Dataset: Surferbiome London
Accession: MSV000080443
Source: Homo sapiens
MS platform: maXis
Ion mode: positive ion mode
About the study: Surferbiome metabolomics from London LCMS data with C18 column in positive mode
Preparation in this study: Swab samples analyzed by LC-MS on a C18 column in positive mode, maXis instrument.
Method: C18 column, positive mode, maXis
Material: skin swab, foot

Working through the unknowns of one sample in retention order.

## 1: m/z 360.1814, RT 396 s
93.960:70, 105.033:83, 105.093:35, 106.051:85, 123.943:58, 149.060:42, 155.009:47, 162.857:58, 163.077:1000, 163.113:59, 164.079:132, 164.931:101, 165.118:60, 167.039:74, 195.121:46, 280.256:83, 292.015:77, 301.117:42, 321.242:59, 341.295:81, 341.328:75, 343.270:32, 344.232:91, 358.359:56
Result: Best ion formula, uncertain: C20H26NO5+. Much of the strong signal is not assigned to this ion.

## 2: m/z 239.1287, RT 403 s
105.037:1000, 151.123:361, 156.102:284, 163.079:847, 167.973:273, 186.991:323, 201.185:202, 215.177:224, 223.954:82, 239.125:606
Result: No annotation.

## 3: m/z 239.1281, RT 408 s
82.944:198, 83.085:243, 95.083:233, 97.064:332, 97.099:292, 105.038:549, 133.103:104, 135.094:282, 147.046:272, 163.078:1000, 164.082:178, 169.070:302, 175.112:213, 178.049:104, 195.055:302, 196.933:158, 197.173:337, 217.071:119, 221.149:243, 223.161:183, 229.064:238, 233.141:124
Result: Best ion formula, uncertain: C13H19O4+. This spectrum alone may not be enough to confirm it. Much of the strong signal is not assigned to this ion.

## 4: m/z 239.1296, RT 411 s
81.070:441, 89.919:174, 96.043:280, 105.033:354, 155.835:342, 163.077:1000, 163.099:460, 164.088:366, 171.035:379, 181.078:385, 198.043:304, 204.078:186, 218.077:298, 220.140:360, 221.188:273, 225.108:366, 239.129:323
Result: Best ion formula, uncertain: C13H19O4+. This spectrum alone may not be enough to confirm it.

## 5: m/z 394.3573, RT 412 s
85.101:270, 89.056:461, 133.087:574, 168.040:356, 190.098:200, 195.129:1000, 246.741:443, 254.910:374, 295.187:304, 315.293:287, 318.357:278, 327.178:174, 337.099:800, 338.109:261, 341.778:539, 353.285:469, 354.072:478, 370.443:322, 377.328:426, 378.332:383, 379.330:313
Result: Neutral losses: NH3 to 377.328. Small ions: 85.101 C6H13+.

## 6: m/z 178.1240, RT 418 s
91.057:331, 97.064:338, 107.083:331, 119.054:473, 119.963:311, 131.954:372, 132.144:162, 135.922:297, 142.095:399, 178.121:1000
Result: Best ion formula, uncertain: C11H16NO+. This spectrum alone may not be enough to confirm it. Much of the strong signal is not assigned to this ion.

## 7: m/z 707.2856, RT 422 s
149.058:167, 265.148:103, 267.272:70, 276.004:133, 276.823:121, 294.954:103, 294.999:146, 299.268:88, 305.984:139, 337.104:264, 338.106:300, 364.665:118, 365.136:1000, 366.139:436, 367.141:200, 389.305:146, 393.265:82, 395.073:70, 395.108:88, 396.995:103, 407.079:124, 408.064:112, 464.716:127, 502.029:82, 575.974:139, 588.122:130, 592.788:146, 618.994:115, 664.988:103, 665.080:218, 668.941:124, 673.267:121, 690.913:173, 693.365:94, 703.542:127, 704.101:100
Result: Unknown.

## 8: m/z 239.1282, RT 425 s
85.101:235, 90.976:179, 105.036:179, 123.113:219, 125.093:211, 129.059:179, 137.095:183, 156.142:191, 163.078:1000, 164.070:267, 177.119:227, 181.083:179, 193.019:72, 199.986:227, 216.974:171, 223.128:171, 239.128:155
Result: The ion is C13H19O4+. This scan alone may not settle the call. Much of the strong signal is not assigned to this ion.

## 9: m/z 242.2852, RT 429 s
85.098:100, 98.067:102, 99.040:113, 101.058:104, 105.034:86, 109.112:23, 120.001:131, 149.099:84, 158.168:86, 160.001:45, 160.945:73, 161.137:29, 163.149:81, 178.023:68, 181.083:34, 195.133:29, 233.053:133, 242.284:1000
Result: Best ion formula, uncertain: C16H36N+. This scan alone may not settle the call.

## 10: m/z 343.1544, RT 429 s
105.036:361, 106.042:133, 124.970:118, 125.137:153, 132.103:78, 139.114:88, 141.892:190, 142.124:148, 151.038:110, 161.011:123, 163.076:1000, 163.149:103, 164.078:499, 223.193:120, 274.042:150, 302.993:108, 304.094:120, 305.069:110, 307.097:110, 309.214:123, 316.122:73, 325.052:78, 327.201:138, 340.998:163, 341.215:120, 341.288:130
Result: The ion is C20H23O5+. Much of the strong signal is not assigned to this ion.

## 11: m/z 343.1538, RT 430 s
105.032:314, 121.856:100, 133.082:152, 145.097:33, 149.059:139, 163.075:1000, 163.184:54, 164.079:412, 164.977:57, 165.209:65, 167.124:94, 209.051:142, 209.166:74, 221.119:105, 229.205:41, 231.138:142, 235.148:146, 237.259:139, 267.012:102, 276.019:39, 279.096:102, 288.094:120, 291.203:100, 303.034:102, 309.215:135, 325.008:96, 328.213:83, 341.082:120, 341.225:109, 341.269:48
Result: [M+H]+ of C20H22O5; probably Di(propylene glycol) dibenzoate, CC(COCC(C)OC(=O)c1ccccc1)OC(=O)c1ccccc1 or a near isomer.

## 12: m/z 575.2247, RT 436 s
76.033:63, 169.020:68, 171.063:91 C6H12NaO4+, 181.091:87, 233.081:164 C13H13O4+, 245.988:79, 251.131:84, 259.097:70 C15H15O4+, 260.090:75, 261.110:295 C15H17O4+, 265.189:114, 280.106:75, 313.124:96 C13H22NaO7+, 315.115:77, 331.028:82, 337.105:1000, 338.116:320, 339.104:94, 339.186:72, 353.077:63 C21H14NaO4+, 365.081:75 C15H18NaO9+, 365.133:503 C20H22NaO5+, 366.140:238 C20H23NaO5+•, 366.214:75, 366.979:65, 367.135:131, 367.189:87, 367.997:94, 368.157:94, 421.086:77 C21H18NaO8+, 434.079:75, 447.008:98, 527.005:77, 540.156:73, 541.150:79, 573.343:68
Result: Likely formula C31H36O9 ([M+Na]+, ion C31H36NaO9+). This scan alone may not settle the call.

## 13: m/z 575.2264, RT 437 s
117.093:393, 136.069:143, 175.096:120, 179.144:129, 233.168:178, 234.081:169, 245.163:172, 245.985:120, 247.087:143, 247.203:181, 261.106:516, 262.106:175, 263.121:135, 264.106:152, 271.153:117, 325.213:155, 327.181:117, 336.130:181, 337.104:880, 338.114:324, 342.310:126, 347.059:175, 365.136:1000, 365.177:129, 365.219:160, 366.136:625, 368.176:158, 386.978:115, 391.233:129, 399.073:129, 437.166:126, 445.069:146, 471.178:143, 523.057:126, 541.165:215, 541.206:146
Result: Best ion formula, uncertain: C31H36NaO9+. This scan alone may not settle the call. Much of the strong signal is not assigned to this ion.

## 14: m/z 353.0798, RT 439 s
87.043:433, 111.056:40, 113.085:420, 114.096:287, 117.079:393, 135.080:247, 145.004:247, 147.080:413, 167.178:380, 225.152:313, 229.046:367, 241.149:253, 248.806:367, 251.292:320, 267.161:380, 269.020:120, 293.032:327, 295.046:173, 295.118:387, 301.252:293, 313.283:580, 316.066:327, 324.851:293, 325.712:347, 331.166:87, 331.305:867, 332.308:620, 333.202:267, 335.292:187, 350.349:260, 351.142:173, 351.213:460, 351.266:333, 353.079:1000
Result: Small ions: 135.080 C9H11O+, 87.043 C4H7O2+.

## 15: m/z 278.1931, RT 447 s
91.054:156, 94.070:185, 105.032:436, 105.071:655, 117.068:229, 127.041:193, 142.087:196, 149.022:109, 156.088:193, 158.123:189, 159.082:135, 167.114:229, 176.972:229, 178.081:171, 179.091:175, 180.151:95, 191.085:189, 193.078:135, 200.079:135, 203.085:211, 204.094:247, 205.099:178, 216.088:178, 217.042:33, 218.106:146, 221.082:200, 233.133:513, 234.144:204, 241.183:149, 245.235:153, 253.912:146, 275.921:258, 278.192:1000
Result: Neutral losses: C2H7N to 233.133. Small ions: 91.054 C7H7+.

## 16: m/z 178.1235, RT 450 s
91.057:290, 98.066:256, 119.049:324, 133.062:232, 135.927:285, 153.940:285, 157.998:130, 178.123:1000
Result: Best ion formula, uncertain: C11H16NO+.
